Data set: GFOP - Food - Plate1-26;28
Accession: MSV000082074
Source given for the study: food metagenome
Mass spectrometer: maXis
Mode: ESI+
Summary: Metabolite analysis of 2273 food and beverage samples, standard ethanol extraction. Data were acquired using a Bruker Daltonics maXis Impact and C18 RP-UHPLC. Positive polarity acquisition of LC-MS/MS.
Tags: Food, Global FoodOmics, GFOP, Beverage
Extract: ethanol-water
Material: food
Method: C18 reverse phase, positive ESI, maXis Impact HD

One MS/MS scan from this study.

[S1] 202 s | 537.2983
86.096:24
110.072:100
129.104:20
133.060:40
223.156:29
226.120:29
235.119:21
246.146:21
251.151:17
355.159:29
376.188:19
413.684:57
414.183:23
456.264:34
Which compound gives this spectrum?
Fragments with one fitting formula: 86.096 C5H12N+.
